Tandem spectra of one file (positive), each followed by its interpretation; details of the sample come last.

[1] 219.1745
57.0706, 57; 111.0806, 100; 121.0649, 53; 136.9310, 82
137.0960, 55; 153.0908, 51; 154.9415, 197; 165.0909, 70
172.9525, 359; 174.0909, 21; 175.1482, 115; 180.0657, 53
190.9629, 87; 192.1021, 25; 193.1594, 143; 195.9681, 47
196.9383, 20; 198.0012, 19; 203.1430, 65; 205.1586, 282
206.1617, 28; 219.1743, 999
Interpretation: The ion is C15H23O+. It comes off at 645 s.

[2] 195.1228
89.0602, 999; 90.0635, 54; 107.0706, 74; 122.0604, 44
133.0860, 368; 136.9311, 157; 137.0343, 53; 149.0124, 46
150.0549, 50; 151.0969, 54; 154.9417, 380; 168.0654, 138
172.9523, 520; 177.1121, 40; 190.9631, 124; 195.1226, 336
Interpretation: Tentative composition C11H16NO2+. What was isolated is the M+1 isotope of that ion. It comes off at 645 s.

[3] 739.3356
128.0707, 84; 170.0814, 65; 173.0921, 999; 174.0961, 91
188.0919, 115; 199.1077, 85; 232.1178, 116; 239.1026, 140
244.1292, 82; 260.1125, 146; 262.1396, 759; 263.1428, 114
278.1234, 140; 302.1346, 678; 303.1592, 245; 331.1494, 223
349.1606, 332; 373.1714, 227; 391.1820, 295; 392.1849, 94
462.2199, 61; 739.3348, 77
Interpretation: Small ions: 173.0921 C7H13N2O3+, 170.0814 C8H12NO3+, 128.0707 C6H10NO2+. Formula: undetermined. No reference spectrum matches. It comes off at 647 s.

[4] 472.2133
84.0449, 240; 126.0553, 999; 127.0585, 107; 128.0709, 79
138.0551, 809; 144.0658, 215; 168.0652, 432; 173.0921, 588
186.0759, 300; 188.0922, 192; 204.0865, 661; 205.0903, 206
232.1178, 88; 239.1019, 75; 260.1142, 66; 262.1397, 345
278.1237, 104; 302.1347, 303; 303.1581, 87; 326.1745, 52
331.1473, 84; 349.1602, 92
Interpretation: Small ions: 173.0921 C7H13N2O3+, 144.0658 C6H10NO3+, 138.0551 C7H8NO2+, 128.0709 C6H10NO2+, 126.0553 C6H8NO2+, 84.0449 C4H6NO+. Possible markers: 84.0449 (glutamate or glutamine fragment). Formula: undetermined. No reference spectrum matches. It comes off at 647 s.

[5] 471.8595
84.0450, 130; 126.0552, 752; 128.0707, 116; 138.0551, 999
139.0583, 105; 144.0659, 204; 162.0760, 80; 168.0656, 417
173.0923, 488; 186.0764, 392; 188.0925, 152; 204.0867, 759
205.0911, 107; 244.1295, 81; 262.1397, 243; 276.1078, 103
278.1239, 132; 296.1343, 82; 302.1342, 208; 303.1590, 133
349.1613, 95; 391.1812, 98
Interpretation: Small ions: 173.0923 C7H13N2O3+, 168.0656 C8H10NO3+, 144.0659 C6H10NO3+, 138.0551 C7H8NO2+, 128.0707 C6H10NO2+, 126.0552 C6H8NO2+, 84.0450 C4H6NO+. Formula: undetermined. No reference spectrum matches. It comes off at 648 s.

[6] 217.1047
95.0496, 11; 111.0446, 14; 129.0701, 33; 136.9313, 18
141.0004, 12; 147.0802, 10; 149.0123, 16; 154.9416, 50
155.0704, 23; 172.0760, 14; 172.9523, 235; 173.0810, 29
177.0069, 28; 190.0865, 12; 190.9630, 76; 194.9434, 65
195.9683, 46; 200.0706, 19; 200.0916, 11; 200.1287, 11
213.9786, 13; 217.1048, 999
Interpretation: Small ions: 173.0810 C8H13O4+, 129.0701 C10H9+. Formula: undetermined. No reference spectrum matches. It comes off at 648 s.

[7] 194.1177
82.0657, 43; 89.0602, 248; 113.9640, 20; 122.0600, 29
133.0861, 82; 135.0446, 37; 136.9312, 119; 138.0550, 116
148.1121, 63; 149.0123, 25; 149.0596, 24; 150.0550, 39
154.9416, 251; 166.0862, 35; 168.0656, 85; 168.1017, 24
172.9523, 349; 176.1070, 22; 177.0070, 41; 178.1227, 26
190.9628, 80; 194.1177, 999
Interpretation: C11H16NO2+; most likely C11H15NO2 as [M+H]+. No structure assigned. It comes off at 661 s.

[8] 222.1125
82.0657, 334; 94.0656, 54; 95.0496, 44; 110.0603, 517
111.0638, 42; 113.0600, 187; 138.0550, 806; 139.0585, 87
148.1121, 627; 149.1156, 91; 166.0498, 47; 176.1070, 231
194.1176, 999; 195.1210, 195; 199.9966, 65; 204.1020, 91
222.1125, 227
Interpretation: C12H16NO3+; most likely C12H15NO3 as [M+H]+. No structure assigned. It comes off at 663 s.
Peak assignments: 82.0657 C5H8N+ (C7H8O3 lost); 94.0656 C6H8N+ (C6H8O3 lost); 95.0496 C6H7O+ (C6H9NO2 lost); 110.0603 C6H8NO+ (C6H8O2 lost); 113.0600 C6H9O2+ (C6H7NO lost); 138.0550 C7H8NO2+ (C5H8O lost); 148.1121 C10H14N+ (C2H2O3 lost); 166.0498 C8H8NO3+ (C4H8 lost); 176.1070 C11H14NO+ (CH2O2 lost); 194.1176 C11H16NO2+ (CO lost); 204.1020 C12H14NO2+ (H2O lost); 222.1125 C12H16NO3+ (precursor)

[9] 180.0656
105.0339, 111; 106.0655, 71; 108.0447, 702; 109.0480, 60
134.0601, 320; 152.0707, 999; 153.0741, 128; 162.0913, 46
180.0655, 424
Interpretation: C9H10NO3+; most likely C9H9NO3 as [M+H]+. No structure assigned. It comes off at 664 s.
Peak assignments: 105.0339 C7H5O+ (C2H5NO2 lost); 106.0655 C7H8N+ (C2H2O3 lost); 108.0447 C6H6NO+ (C3H4O2 lost); 134.0601 C8H8NO+ (CH2O2 lost); 152.0707 C8H10NO2+ (CO lost); 180.0655 C9H10NO3+ (precursor)

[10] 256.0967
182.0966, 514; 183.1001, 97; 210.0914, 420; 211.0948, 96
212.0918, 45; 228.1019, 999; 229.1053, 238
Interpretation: Tentative composition C15H14NO3+. It comes off at 665 s.
Peak assignments: 182.0966 C13H12N+ (C2H2O3 lost); 210.0914 C14H12NO+ (CH2O2 lost); 228.1019 C14H14NO2+ (CO lost)

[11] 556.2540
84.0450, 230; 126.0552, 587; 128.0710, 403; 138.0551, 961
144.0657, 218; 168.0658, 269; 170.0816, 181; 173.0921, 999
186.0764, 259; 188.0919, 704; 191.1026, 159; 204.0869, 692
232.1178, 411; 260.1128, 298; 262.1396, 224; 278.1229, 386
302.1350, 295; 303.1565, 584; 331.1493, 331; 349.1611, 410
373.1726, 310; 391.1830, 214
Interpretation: Small ions: 173.0921 C7H13N2O3+, 170.0816 C8H12NO3+, 168.0658 C8H10NO3+, 144.0657 C6H10NO3+, 138.0551 C7H8NO2+, 128.0710 C6H10NO2+, 126.0552 C6H8NO2+, 84.0450 C4H6NO+. Possible markers: 84.0450 (glutamate or glutamine fragment). Formula: undetermined. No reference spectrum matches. It comes off at 665 s.

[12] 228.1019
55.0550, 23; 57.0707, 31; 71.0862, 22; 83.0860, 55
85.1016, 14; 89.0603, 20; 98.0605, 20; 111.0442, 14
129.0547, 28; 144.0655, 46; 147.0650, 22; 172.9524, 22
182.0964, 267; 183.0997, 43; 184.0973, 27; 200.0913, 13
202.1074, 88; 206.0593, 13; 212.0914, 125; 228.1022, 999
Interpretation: C14H14NO2+; most likely C14H13NO2 as [M+H]+. No structure assigned. It comes off at 665 s.

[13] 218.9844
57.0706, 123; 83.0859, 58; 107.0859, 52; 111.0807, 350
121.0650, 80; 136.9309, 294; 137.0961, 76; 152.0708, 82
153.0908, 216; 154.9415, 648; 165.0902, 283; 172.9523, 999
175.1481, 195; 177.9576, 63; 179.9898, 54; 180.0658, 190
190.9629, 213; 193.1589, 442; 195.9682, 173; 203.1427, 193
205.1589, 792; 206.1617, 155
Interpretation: Formula: undetermined. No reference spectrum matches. It comes off at 669 s.

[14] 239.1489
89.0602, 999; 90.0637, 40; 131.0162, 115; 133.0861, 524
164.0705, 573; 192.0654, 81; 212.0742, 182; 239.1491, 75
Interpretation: Small ions: 133.0861 C6H13O3+, 89.0602 C4H9O2+. Possible markers: 133.0861 (polyethylene glycol unit), 89.0602 (polyethylene glycol unit). Formula: undetermined. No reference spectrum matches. It comes off at 670 s.

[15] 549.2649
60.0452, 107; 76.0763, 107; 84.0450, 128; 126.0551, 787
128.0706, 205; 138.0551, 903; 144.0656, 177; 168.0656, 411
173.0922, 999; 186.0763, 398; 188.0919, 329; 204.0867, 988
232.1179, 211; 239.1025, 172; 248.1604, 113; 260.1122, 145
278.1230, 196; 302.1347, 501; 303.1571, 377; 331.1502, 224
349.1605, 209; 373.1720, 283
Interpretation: Small ions: 173.0922 C7H13N2O3+, 168.0656 C8H10NO3+, 144.0656 C6H10NO3+, 138.0551 C7H8NO2+, 128.0706 C6H10NO2+, 126.0551 C6H8NO2+, 84.0450 C4H6NO+, 76.0763 C3H10NO+. Formula: undetermined. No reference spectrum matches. It comes off at 672 s.

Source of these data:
Organism or sample type: Clostridium difficile
Mass spectrometer: UHPLC dionex 3000- qExactive Focus
Study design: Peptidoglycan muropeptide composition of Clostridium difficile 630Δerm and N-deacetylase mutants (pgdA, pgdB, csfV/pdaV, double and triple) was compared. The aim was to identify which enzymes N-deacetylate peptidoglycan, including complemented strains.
Sample: medium: sporulation medium; strain: 630Δerm; genotype: csfV ΔpgdA double mutant; time: 6 h exponential growth; material: peptidoglycan muropeptides from vegetative cells
Project: 2020 LCMS CdifficilePGs deacetylation
